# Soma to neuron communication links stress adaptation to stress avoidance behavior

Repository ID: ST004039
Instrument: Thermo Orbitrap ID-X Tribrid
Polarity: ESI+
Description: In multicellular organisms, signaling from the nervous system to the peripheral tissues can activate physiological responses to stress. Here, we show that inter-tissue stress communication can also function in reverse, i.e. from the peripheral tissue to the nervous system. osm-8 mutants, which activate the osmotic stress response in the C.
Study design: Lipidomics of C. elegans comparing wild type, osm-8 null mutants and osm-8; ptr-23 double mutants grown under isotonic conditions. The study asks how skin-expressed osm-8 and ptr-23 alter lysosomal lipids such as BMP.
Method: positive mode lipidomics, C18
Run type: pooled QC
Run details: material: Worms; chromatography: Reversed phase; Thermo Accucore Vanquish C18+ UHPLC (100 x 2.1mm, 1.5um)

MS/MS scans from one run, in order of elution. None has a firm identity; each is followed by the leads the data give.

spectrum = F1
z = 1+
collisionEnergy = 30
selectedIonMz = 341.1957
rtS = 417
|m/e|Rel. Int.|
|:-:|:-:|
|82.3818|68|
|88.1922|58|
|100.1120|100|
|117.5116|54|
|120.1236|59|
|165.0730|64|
Best ion formula, uncertain: C18H29O6+. This ion alone may not settle the call. Some main peaks are unassigned, so the spectrum may be mixed. The spectrum may be mixed.

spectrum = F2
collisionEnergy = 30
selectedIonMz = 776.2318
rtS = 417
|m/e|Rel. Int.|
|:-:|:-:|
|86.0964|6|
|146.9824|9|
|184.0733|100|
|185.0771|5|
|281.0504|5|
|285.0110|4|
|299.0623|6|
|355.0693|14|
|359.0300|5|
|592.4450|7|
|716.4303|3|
Likely siloxane background ion. A better scan would help confirm this. (p = 0.93) The spectrum may be mixed.

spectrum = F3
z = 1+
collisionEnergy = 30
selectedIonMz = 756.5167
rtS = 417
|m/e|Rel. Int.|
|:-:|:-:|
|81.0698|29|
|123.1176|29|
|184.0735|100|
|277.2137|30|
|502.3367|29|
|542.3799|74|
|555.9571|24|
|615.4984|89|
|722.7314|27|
Best ion formula, uncertain: C41H75NO9P+. Likely class: Glycerophospholipids. (p = 0.89).
Annotated peaks: 81.0698 C6H9+; 184.0735 C5H15NO4P+; 542.3799 C26H57NO8P+; 615.4984 C39H67O5+

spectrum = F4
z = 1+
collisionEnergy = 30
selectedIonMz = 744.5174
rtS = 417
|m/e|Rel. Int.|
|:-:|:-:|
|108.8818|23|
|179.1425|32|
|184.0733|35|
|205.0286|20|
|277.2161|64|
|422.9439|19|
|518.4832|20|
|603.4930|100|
Best ion formula, uncertain: C40H75NO9P+. Likely class: Glycerophospholipids. (p = 0.71).
Annotated peaks: 179.1425 C12H19O+; 184.0733 C5H15NO4P+; 277.2161 C18H29O2+

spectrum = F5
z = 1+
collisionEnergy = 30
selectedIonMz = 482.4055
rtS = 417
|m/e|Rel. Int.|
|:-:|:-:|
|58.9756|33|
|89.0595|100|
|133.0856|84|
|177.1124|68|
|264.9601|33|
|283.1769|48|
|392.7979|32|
[M+NH4]+ of C25H52O7; a weak lead is CCCCCCCCCCCCCOCCOCCOCCOCCOCCOCCO or something close to it. Likely class: Organooxygen compounds. (p = 0.52) The spectrum may be mixed.
Structure candidates for C25H52O7 [M+NH4]+, most likely first: CCCCCCCCCCCCCOCCOCCOCCOCCOCCOCCO 0.44; none of these 0.56

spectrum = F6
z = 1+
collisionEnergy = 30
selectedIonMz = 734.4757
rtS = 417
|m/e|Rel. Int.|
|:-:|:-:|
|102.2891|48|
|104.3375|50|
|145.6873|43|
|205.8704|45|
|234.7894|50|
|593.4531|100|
Best ion formula, uncertain: C41H69NO8P+. Some main peaks are unassigned, so the spectrum may be mixed.

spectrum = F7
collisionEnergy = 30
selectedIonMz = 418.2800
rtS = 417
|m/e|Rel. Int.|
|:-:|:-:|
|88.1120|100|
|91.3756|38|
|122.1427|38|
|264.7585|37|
Best ion formula, uncertain: C21H40NO7+. A better scan would help confirm this. Some main peaks are unassigned, so the spectrum may be mixed. The spectrum may be mixed.

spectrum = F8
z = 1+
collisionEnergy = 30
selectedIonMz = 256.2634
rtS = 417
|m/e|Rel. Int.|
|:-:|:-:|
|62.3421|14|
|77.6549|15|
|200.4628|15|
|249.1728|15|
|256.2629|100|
Best ion formula, uncertain: C16H34NO+. May be an in-source fragment.
